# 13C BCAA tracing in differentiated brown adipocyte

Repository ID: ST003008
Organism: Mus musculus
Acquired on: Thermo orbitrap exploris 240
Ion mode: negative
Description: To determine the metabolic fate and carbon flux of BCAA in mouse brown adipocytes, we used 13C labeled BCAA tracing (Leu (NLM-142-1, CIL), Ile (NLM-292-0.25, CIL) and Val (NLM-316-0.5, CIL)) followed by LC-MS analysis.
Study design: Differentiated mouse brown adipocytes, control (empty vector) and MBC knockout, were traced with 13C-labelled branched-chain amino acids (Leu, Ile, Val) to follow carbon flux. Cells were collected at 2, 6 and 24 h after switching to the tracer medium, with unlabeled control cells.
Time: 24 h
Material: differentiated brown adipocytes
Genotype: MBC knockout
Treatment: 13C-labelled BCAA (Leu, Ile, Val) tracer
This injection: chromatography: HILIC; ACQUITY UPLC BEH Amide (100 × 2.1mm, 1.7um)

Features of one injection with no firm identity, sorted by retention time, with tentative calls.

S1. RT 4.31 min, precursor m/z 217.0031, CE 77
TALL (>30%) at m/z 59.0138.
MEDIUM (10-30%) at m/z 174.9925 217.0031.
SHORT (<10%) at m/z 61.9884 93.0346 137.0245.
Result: Neutral losses: C2H2O to 174.9925. By mass alone: 59.0138 C2H3O2-. Tentative formulas, best first: C4H11O6P2-, score 0.09.

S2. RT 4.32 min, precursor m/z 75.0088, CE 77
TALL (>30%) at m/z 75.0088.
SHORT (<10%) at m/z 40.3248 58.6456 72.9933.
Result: Ion formula C2H3O3-; adduct and structure open. This scan alone may not settle the call.

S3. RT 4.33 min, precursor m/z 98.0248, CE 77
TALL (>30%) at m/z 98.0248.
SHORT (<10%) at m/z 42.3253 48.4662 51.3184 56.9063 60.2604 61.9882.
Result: Ion formula C4H4NO2-; adduct and structure open. This scan alone may not settle the call.

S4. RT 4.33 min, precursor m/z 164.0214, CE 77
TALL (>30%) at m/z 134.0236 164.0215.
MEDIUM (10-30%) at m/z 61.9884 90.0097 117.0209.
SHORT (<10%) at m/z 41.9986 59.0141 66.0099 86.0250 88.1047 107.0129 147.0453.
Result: Ion formula C5H2N5O2-; adduct and structure open.

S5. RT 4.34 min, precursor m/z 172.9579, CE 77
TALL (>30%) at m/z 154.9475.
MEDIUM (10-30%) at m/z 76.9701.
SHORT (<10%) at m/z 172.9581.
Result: Reads as inorganic or metal-containing ion.

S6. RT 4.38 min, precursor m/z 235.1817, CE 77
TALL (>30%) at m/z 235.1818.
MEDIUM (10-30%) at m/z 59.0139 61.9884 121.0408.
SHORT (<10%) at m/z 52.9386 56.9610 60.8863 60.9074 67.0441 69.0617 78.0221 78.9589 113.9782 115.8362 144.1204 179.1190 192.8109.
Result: Neutral losses: C4H8 to 179.1190.

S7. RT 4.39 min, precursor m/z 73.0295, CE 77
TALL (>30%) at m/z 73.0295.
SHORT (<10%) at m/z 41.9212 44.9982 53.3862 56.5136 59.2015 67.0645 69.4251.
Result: Ion formula C3H5O2-; adduct and structure open.

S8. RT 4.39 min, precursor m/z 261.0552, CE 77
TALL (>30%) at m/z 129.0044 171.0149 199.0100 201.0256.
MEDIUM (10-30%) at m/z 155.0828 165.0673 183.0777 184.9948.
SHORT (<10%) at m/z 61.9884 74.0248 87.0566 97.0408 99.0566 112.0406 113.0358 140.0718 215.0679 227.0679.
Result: C9H13N2O5S-; most likely C9H14N2O5S as [M-H]-. No structure assigned. Some main peaks are unassigned, so the spectrum may be mixed.

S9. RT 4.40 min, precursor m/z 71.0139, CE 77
TALL (>30%) at m/z 71.0139 [precursor].
MEDIUM (10-30%) at m/z 41.0033 [C2HO- (CH2O lost)].
SHORT (<10%) at m/z 42.7278 43.0190 [C2H3O- (CO lost)] 44.9982 [CHO2- (C2H2 lost)] 45.7831 45.9382 49.5899 69.1704.
Result: Ion formula C3H3O2-; adduct and structure open. Possibly formed in the source.

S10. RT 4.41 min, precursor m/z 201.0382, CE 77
TALL (>30%) at m/z 89.0245 [C3H5O3-].
SHORT (<10%) at m/z 59.0139 [C2H3O2-].
Result: C6H10NaO6-; most likely C6H12O6 as [M+Na-2H]-. No structure assigned. This ion alone may not settle the call.

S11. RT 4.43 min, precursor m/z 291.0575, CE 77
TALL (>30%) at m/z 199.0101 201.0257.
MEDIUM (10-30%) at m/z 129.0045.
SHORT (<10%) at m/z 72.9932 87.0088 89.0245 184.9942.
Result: Neutral losses: C6H10O5 to 129.0045. By mass alone: 72.9932 C2HO3-. Tentative formulas, best first: C11H16ClN2O3S-, score 0.10.

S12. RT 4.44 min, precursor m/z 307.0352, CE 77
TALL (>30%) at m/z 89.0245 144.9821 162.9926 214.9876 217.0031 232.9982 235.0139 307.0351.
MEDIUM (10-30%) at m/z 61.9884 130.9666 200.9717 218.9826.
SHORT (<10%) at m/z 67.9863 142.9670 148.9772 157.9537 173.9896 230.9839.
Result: Neutral losses: C6H10O5 to 144.9821. By mass alone: 89.0245 C3H5O3-. Commonly read as 89.0245 (lactate), though other structures fit.

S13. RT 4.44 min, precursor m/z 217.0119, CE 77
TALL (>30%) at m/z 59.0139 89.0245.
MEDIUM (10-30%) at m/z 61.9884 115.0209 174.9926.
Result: Tentative formulas, best first: C4H10O8P-, score 0.91. Under C4H10O8P-: main product ions: 89.0245 C3H5O3-, 59.0139 C2H3O2-.

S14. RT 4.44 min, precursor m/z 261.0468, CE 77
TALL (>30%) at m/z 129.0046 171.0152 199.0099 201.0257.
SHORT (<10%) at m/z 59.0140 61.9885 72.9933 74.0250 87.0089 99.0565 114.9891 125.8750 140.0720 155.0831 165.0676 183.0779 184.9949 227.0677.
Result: Neutral losses: C2H4O2 to 201.0257, C5H8O4 to 129.0046. By mass alone: 74.0250 C2H4NO2-. Tentative formulas, best first: C9H14N2O3PS-, score 0.31.

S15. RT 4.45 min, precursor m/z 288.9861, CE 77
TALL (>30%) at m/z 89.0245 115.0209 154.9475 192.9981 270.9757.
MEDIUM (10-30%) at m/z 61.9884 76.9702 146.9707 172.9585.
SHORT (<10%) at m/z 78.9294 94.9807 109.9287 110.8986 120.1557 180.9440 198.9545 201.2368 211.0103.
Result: Neutral losses: H2O to 270.9757. By mass alone: 89.0245 C3H5O3-. Commonly read as 89.0245 (lactate), though other structures fit.

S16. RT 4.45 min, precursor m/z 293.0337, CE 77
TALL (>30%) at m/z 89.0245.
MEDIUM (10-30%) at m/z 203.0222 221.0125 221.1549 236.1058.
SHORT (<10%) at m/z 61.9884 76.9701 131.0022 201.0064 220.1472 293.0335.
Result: By mass alone: 89.0245 C3H5O3-. Commonly read as 89.0245 (lactate), though other structures fit. Tentative formulas, best first: C10H13O8S-, score 0.29; C13H10ClN2O4-, score 0.10.

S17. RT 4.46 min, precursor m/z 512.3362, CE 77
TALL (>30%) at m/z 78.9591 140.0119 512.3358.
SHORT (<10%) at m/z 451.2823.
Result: Tentative formulas, best first: C24H51NO8P-, score 0.80. Under C24H51NO8P-: fragments: 451.2823 C22H44O7P-, 140.0119 C2H7NO4P-, 78.9591 O3P-.

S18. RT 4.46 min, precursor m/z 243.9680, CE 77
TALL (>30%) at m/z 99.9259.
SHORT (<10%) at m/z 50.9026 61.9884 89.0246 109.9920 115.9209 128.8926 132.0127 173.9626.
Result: Reads as inorganic or metal-containing ion.

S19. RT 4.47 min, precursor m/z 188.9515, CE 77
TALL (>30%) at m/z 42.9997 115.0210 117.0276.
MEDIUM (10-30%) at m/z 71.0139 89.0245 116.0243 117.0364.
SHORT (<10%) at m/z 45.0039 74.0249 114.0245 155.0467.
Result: C7H3Cl2O2-; most likely C7H4Cl2O2 as [M-H]-. No structure assigned. The spectrum may be mixed.

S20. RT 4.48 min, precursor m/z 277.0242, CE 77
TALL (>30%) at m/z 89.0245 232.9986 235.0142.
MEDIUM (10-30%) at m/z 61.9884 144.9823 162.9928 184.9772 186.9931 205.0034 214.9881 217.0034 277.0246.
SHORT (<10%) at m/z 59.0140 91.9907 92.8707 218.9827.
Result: Neutral losses: C2H2O to 235.0142, C2H4O2 to 217.0034, C5H8O4 to 144.9823. By mass alone: 89.0245 C3H5O3-, 59.0140 C2H3O2-. Commonly read as 89.0245 (lactate), though other structures fit. Tentative formulas, best first: C6H15O8P2-, score 0.31.

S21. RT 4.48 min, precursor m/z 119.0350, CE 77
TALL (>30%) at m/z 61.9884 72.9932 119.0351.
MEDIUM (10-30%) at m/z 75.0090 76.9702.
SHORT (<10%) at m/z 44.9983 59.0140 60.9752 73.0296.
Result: Ion formula C4H7O4-; adduct and structure open.

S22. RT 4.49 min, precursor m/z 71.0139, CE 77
TALL (>30%) at m/z 71.0139 [precursor].
MEDIUM (10-30%) at m/z 41.0033 [C2HO- (CH2O lost)].
SHORT (<10%) at m/z 43.0189 [C2H3O- (CO lost)] 44.9982 [CHO2- (C2H2 lost)] 45.0904 50.2997 51.4395 58.2069.
Result: Ion formula C3H3O2-; adduct and structure open. Possibly formed in the source.

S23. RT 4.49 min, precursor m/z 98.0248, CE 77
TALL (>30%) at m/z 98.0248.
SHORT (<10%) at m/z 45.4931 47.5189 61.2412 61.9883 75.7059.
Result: Ion formula C4H4NO2-; adduct and structure open. This scan alone may not settle the call.

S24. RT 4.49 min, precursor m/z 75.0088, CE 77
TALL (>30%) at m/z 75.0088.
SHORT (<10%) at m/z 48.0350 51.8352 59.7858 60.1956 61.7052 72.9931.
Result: Ion formula C2H3O3-; adduct and structure open. This scan alone may not settle the call.

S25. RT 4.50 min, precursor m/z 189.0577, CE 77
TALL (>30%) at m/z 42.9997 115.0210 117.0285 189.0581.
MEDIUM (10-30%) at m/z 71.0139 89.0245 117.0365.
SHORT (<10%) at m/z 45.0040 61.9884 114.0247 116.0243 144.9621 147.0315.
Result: Neutral losses: C6H10O4 to 42.9997. By mass alone: 89.0245 C3H5O3-, 71.0139 C3H3O2-. Commonly read as 89.0245 (lactate), though other structures fit. The spectrum may be mixed.
